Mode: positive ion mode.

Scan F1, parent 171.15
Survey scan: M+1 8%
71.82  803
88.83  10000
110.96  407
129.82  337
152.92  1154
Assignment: Ion formula probably C9H19N2O+. The call may need more than this one scan. RT 1433 s. Energy setting: 35.

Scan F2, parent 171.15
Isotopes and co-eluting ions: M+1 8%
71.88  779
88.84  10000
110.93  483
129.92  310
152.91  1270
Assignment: Ion formula probably C9H19N2O+. The call may need more than this one scan. RT 1441 s. Energy setting: 35.

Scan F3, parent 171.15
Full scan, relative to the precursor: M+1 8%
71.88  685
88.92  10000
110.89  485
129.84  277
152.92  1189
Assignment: Ion formula probably C9H19N2O+. The call may need more than this one scan. RT 1435 s. Energy setting: 35.

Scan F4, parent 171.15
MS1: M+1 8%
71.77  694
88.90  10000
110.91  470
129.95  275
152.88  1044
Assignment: Ion formula probably C9H19N2O+. The call may need more than this one scan. RT 1425 s. Energy setting: 35.

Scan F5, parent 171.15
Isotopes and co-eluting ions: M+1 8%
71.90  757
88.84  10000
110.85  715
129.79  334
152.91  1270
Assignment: Ion formula probably C9H19N2O+. The call may need more than this one scan. RT 1439 s. Energy setting: 35.

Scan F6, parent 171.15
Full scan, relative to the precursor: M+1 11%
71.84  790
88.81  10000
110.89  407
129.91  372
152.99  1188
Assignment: Ion formula probably C9H19N2O+. The call may need more than this one scan. RT 1431 s. Energy setting: 35.

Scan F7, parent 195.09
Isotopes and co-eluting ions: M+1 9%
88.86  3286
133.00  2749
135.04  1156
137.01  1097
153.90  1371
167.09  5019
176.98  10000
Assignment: Ion formula probably C8H11N4O2+. The call may need more than this one scan. RT 1439 s. Energy setting: 35.

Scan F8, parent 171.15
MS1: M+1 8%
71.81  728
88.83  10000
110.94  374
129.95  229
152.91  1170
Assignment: Ion formula probably C9H19N2O+. The call may need more than this one scan. RT 1414 s. Energy setting: 35.

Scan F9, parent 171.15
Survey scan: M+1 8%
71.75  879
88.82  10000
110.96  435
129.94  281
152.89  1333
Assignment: Ion formula probably C9H19N2O+. The call may need more than this one scan. RT 1410 s. Energy setting: 35.

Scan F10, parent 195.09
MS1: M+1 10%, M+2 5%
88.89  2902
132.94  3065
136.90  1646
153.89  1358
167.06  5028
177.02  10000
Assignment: Ion formula probably C8H11N4O2+. The call may need more than this one scan. RT 1409 s. Energy setting: 35.

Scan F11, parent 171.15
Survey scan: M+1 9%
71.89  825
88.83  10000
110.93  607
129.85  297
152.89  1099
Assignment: Ion formula probably C9H19N2O+. The call may need more than this one scan. RT 1408 s. Energy setting: 35.

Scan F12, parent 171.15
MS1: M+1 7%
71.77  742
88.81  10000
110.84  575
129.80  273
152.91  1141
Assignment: Ion formula probably C9H19N2O+. The call may need more than this one scan. RT 1429 s. Energy setting: 35.

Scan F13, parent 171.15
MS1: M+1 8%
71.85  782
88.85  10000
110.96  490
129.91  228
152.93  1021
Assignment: Ion formula probably C9H19N2O+. The call may need more than this one scan. RT 1437 s. Energy setting: 35.

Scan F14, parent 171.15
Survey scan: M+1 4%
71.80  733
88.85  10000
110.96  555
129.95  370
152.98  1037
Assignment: Ion formula probably C9H19N2O+. The call may need more than this one scan. RT 1423 s. Energy setting: 35.

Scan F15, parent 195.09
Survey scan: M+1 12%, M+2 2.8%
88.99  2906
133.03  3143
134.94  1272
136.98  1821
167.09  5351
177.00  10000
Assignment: Ion formula probably C8H11N4O2+. The call may need more than this one scan. RT 1411 s. Energy setting: 35.

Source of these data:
Study organism: Solanum lycopersicum
Instrument: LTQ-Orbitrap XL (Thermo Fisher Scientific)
Run details: tissue: fruit; organism: Solanum lycopersicum; isolate: KTP001
Title: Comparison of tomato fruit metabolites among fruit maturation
